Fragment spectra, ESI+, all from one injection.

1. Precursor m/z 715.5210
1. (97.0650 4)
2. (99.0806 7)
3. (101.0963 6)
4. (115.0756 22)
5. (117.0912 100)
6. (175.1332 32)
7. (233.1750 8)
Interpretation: Peaks explained: 233.1750 C12H25O4+, 175.1332 C9H19O3+, 117.0912 C6H13O2+, 115.0756 C6H11O2+, 101.0963 C6H13O+, 99.0806 C6H11O+. [M+H]+ of C36H74O13; best candidate, uncertain: PPG (12), CC(O)COC(C)COC(C)COC(C)COC(C)COC(C)COC(C)COC(C)COC(C)COC(C)COC(C)COC(C)CO. Estimated probability 0.69. Eluted at 9.8 min.
Structure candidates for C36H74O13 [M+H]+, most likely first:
PPG (12), CC(O)COC(C)COC(C)COC(C)COC(C)COC(C)COC(C)COC(C)COC(C)COC(C)COC(C)COC(C)CO: 69%
none of these: 31%

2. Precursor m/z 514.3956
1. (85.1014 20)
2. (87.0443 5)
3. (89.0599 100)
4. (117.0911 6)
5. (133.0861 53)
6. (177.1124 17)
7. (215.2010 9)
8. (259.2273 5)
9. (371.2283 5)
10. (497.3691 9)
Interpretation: Assigned ions: 89.0599 C4H9O2+, 85.1014 C6H13+. [M+NH4]+ of C25H52O9; best candidate, uncertain: CCCCCCCCCOCCOCCOCCOCCOCCOCCOCCOCCO. Estimated probability 0.65. Eluted at 10.0 min.
Structure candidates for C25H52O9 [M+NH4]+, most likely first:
CCCCCCCCCOCCOCCOCCOCCOCCOCCOCCOCCO: 65%
none of these: 35%

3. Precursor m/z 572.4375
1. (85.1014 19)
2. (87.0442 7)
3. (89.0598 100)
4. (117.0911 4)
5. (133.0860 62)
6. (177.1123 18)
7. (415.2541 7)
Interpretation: Tentatively CCCCCCCCCCOCCOCCOCCOCCOCCOCCOCCOCCOCCO or a related isomer (C28H58O10, [M+NH4]+). Likely class: Organooxygen compounds. Estimated probability 0.52. Eluted at 10.3 min.
Structure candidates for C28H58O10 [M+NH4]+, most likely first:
CCCCCCCCCCOCCOCCOCCOCCOCCOCCOCCOCCOCCO: 52%
CC(C)CCCCCCCOCCOCCOCCOCCOCCOCCOCCOCCOCCO: 4%
none of these: 44%

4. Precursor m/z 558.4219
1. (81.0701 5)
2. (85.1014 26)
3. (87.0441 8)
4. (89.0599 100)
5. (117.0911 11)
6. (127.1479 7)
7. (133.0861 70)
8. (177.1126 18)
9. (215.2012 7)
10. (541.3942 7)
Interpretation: [M+NH4]+ of C27H56O10; best candidate, uncertain: CCCCCCCCCOCCOCCOCCOCCOCCOCCOCCOCCOCCO. Estimated probability 0.68. Eluted at 9.9 min.
Structure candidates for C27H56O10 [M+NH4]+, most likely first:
CCCCCCCCCOCCOCCOCCOCCOCCOCCOCCOCCOCCO: 68%
none of these: 32%

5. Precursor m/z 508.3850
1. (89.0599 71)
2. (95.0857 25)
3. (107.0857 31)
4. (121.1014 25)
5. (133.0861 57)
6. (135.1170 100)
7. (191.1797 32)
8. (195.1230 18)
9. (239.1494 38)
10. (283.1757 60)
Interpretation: Main product ions: 283.1757 C12H27O7+, 239.1494 C10H23O6+, 135.1170 C10H15+, 89.0599 C4H9O2+. Ion C26H54NO8+, likely [M+NH4]+ of C26H50O8; structure open. Estimated probability 0.77. Eluted at 9.7 min.

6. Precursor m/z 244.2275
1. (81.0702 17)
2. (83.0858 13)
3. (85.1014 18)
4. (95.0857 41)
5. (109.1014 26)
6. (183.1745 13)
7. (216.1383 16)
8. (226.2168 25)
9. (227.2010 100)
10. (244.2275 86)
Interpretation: Neutral losses: NH3 to 227.2010, H2O to 226.2168. Tentatively N-(3-hydroxypropyl)undecanamide, CCCCCCCCCCC(=O)NCCCO or a related isomer (C14H29NO2, [M+H]+). Estimated probability 0.52. Eluted at 9.8 min.
Structure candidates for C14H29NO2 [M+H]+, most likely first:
N-lauroylethanolamine, CCCCCCCCCCCC(=O)NCCO: 30%
N-(3-hydroxypropyl)undecanamide, CCCCCCCCCCC(=O)NCCCO: 11%
2-aminoethyl dodecanoate, CCCCCCCCCCCC(=O)OCCN: 5%
none of these: 54%

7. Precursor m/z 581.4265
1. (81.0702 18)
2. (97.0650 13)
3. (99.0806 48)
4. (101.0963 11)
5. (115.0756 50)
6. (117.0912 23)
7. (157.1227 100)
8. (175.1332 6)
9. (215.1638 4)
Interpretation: Ion formula probably C30H61O10+. Estimated probability 0.80. Eluted at 10.3 min.

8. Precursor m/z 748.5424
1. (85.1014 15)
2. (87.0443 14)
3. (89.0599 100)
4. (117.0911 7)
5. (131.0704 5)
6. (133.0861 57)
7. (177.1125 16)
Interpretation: Tentatively CCCCCCCCCCOCCOCCOCCOCCOCCOCCOCCOCCOCCOCCOCCOCCOCCO or a related isomer (C36H74O14, [M+NH4]+). Estimated probability 0.59. Eluted at 10.2 min.
Structure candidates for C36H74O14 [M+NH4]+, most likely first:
CCCCCCCCCCOCCOCCOCCOCCOCCOCCOCCOCCOCCOCCOCCOCCOCCO: 59%
none of these: 41%

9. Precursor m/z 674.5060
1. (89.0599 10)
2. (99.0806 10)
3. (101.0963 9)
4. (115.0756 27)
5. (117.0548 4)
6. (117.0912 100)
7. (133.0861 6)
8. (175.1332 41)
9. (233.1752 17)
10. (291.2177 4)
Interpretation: Likely PPG (11), CC(O)COC(C)COC(C)COC(C)COC(C)COC(C)COC(C)COC(C)COC(C)COC(C)COC(C)CO (C33H68O12, [M+NH4]+). Likely class: Organooxygen compounds. Estimated probability 0.71. Eluted at 9.6 min.
Structure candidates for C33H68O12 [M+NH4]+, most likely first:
PPG (11), CC(O)COC(C)COC(C)COC(C)COC(C)COC(C)COC(C)COC(C)COC(C)COC(C)COC(C)CO: 71%
none of these: 29%

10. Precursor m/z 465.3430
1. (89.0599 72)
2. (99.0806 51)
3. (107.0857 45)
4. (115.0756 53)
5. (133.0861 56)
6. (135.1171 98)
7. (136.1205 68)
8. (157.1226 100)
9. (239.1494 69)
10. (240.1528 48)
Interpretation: Fragment formulas: 157.1226 C9H17O2+, 135.1171 C10H15+, 89.0599 C4H9O2+. Ion formula probably C24H49O8+. Estimated probability 0.53. Eluted at 9.7 min.

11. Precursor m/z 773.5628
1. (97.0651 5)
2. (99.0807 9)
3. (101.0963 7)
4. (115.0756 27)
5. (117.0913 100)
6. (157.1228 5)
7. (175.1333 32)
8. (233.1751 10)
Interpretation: Fragments: 175.1333 C9H19O3+, 117.0913 C6H13O2+, 115.0756 C6H11O2+. [M+H]+ of C39H80O14; best candidate, uncertain: CC(O)COC(C)COC(C)COC(C)COC(C)COC(C)COC(C)COC(C)COC(C)COC(C)COC(C)COC(C)COC(C)CO. Estimated probability 0.65. Eluted at 10.1 min.
Structure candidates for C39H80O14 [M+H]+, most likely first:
CC(O)COC(C)COC(C)COC(C)COC(C)COC(C)COC(C)COC(C)COC(C)COC(C)COC(C)COC(C)COC(C)CO: 65%
none of these: 35%

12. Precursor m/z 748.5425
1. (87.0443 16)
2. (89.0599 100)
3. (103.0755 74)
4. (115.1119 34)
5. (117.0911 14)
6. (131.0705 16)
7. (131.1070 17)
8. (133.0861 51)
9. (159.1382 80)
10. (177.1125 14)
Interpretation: Assigned ions: 159.1382 C9H19O2+, 131.1070 C7H15O2+, 115.1119 C7H15O+, 103.0755 C5H11O2+, 89.0599 C4H9O2+, 87.0443 C4H7O2+. Ion C36H78NO14+, likely [M+NH4]+ of C36H74O14; structure open. Estimated probability 0.79. Eluted at 9.6 min.

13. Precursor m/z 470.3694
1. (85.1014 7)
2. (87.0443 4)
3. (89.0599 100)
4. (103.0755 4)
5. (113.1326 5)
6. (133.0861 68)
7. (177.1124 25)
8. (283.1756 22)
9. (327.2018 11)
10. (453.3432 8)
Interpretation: Assigned ions: 453.3432 C23H49O8+, 327.2018 C14H31O8+, 283.1756 C12H27O7+, 177.1124 C8H17O4+, 89.0599 C4H9O2+, 85.1014 C6H13+. [M+NH4]+ of C23H48O8; best candidate, uncertain: CCCCCCCCCOCCOCCOCCOCCOCCOCCOCCO. Estimated probability 0.62. Eluted at 10.0 min.
Structure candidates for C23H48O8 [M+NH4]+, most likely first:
CCCCCCCCCOCCOCCOCCOCCOCCOCCOCCO: 62%
none of these: 38%

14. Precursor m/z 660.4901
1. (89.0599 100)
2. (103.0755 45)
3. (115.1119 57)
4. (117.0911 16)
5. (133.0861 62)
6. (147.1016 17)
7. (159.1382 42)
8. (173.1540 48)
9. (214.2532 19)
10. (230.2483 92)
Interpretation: Ion formula probably C32H70NO12+. Likely class: Organooxygen compounds. Estimated probability 0.75. Eluted at 9.7 min.

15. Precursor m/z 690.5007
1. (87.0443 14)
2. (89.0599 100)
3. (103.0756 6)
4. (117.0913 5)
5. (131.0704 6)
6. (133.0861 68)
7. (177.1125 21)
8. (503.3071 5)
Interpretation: [M+NH4]+ of C33H68O13; best candidate, uncertain: CCCCCCCCCOCCOCCOCCOCCOCCOCCOCCOCCOCCOCCOCCOCCO. Likely class: Organooxygen compounds. Estimated probability 0.50. Eluted at 9.9 min.
Structure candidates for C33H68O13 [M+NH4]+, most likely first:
CCCCCCCCCOCCOCCOCCOCCOCCOCCOCCOCCOCCOCCOCCOCCO: 50%
none of these: 50%

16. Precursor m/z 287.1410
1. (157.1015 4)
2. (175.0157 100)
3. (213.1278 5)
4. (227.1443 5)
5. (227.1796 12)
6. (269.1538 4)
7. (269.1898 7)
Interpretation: Ranked ion formulas (unconfirmed): C14H24O4P+ (score 0.18, explains 65%). Eluted at 10.3 min.

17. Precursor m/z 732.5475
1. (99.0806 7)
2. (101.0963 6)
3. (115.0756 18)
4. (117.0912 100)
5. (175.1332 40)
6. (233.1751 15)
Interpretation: Likely PPG (12), CC(O)COC(C)COC(C)COC(C)COC(C)COC(C)COC(C)COC(C)COC(C)COC(C)COC(C)COC(C)CO (C36H74O13, [M+NH4]+). Estimated probability 0.89. Eluted at 9.8 min.
Structure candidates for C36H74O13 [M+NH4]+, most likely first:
PPG (12), CC(O)COC(C)COC(C)COC(C)COC(C)COC(C)COC(C)COC(C)COC(C)COC(C)COC(C)COC(C)CO: 89%
none of these: 11%

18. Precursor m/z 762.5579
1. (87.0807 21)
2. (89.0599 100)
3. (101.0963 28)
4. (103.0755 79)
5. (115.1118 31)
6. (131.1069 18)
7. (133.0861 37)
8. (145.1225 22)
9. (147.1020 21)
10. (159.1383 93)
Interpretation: Ion formula probably C37H80NO14+. This scan alone may not settle the call. Estimated probability 0.76. Eluted at 9.9 min.

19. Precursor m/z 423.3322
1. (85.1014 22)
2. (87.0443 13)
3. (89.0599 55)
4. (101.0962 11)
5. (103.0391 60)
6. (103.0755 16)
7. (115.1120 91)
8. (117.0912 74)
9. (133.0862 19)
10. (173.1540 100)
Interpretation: Ion C22H47O7+, likely [M+H]+ of C22H46O7; structure open. Estimated probability 0.78. Eluted at 10.0 min.
Structure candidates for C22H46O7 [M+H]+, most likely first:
CCCCOCC(C)OCC(C)OCC(C)OCC(C)OCC(C)OCC(C)O: 10%
CC(C)COC(C)COC(C)COC(C)COC(C)COC(C)COC(C)CO: 7%
CCCCOC(C)COC(C)COC(C)COC(C)COC(C)COC(C)CO: 6%
none of these: 77%

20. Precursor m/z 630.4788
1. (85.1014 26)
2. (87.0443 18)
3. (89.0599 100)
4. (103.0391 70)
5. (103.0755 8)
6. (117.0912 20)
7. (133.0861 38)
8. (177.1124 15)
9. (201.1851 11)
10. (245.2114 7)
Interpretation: Ion C31H68NO11+, likely [M+NH4]+ of C31H64O11; structure open. Likely class: Organooxygen compounds. This scan alone may not settle the call. Estimated probability 0.89. Eluted at 10.3 min.
Structure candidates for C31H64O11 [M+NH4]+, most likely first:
CCCCCCCCOCC(C)OCC(C)OCC(C)OCCOCCOCCOCCOCCOCCOCCO (in silico): 14%
CCCCCCCCCCCOCCOCCOCCOCCOCCOCCOCCOCCOCCOCCO: 3%
none of these: 83%

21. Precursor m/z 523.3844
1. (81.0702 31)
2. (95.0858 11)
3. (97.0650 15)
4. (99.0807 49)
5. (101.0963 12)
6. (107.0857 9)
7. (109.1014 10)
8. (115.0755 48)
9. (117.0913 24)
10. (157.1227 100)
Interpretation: Ion formula probably C27H55O9+. Another ion of the same compound would help confirm this. Estimated probability 0.75. Eluted at 10.0 min.

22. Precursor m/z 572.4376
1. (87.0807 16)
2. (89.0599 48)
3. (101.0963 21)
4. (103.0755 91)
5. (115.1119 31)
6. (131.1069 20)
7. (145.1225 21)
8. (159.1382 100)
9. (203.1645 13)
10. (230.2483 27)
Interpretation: Main product ions: 159.1382 C9H19O2+, 103.0755 C5H11O2+, 89.0599 C4H9O2+. Ion formula probably C28H62NO10+. Likely class: Organooxygen compounds. Estimated probability 0.81. Eluted at 9.7 min.

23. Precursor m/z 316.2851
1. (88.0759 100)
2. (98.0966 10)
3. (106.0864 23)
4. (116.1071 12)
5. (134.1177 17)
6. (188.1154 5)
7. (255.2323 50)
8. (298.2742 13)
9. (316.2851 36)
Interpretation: Neutral losses: H2O to 298.2742. Tentatively N,N-bis(2-hydroxyethyl)tetradecanamide, CCCCCCCCCCCCCC(=O)N(CCO)CCO or a related isomer (C18H37NO3, [M+H]+). Likely class: Fatty Acyls. Estimated probability 0.69. Eluted at 10.2 min.
Structure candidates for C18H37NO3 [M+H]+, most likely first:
N,N-bis(2-hydroxyethyl)tetradecanamide, CCCCCCCCCCCCCC(=O)N(CCO)CCO: 69%
none of these: 31%

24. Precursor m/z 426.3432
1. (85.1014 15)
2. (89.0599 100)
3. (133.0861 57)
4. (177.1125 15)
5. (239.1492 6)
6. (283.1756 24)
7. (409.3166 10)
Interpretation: Fragment formulas: 409.3166 C21H45O7+, 283.1756 C12H27O7+, 239.1492 C10H23O6+, 177.1125 C8H17O4+, 89.0599 C4H9O2+, 85.1014 C6H13+. [M+NH4]+ of C21H44O7; best candidate, uncertain: CCCCCCCCCOCCOCCOCCOCCOCCOCCO. Likely class: Organooxygen compounds. Estimated probability 0.66. Eluted at 10.0 min.
Structure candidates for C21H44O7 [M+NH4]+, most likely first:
CCCCCCCCCOCCOCCOCCOCCOCCOCCO: 66%
none of these: 34%

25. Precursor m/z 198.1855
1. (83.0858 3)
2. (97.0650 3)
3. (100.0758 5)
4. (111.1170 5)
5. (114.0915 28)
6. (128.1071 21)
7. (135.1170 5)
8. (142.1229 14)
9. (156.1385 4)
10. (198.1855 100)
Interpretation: Neutral losses: C3H6 to 156.1385, C4H8 to 142.1229. Assigned ions: 128.1071 C7H14NO+, 114.0915 C6H12NO+. A weak lead: FA 10:1 amide of dimethylamine, C12H23NO, [M+H]+. Estimated probability 0.55. Eluted at 9.6 min.

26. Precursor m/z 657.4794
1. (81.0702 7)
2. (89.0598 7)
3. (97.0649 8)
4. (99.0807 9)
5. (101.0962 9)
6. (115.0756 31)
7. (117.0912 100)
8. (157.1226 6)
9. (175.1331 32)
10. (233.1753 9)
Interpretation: Likely PPG (11), CC(O)COC(C)COC(C)COC(C)COC(C)COC(C)COC(C)COC(C)COC(C)COC(C)COC(C)CO (C33H68O12, [M+H]+). Estimated probability 0.86. Eluted at 9.6 min.
Structure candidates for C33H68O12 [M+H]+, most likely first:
PPG (11), CC(O)COC(C)COC(C)COC(C)COC(C)COC(C)COC(C)COC(C)COC(C)COC(C)COC(C)CO: 86%
none of these: 14%

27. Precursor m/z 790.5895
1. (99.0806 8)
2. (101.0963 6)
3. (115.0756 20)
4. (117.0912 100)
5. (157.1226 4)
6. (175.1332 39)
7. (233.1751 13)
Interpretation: Likely CC(O)COC(C)COC(C)COC(C)COC(C)COC(C)COC(C)COC(C)COC(C)COC(C)COC(C)COC(C)COC(C)CO (C39H80O14, [M+NH4]+). Estimated probability 0.76. Eluted at 10.1 min.
Structure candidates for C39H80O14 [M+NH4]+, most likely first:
CC(O)COC(C)COC(C)COC(C)COC(C)COC(C)COC(C)COC(C)COC(C)COC(C)COC(C)COC(C)COC(C)CO: 76%
none of these: 24%

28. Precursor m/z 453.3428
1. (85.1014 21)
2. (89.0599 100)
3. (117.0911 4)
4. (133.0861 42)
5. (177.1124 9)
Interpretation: Peaks explained: 177.1124 C8H17O4+, 117.0911 C6H13O2+, 89.0599 C4H9O2+, 85.1014 C6H13+. [M+H]+ of C23H48O8; best candidate, uncertain: CCCCCCCCCOCCOCCOCCOCCOCCOCCOCCO. Estimated probability 0.53. Eluted at 10.0 min.
Structure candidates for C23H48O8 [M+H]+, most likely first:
CCCCCCCCCOCCOCCOCCOCCOCCOCCOCCO: 53%
CC(C)CCCCCCOCCOCCOCCOCCOCCOCCOCCO (in silico): 3%
none of these: 44%

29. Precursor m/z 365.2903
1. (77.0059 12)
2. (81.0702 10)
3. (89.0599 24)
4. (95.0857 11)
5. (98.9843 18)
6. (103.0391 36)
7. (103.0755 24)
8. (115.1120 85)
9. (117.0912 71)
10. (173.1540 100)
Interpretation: Ion C19H41O6+, likely [M+H]+ of C19H40O6; structure open. Estimated probability 0.89. Eluted at 9.7 min.

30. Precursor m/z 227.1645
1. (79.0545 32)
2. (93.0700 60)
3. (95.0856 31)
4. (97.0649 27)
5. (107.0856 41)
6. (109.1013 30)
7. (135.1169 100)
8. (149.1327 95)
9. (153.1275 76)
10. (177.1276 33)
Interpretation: Tentatively Methyl dihydrojasmonate, CCCCCC1C(=O)CCC1CC(=O)OC or a related isomer (C13H22O3, [M+H]+). Estimated probability 0.50. Eluted at 9.7 min.
Structure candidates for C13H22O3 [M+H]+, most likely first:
Methyl dihydrojasmonate, CCCCCC1C(=O)CCC1CC(=O)OC: 44%
none of these: 56%

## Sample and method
Source given for the study: environmental samples
Mass spectrometer: Q Exactive
Preparation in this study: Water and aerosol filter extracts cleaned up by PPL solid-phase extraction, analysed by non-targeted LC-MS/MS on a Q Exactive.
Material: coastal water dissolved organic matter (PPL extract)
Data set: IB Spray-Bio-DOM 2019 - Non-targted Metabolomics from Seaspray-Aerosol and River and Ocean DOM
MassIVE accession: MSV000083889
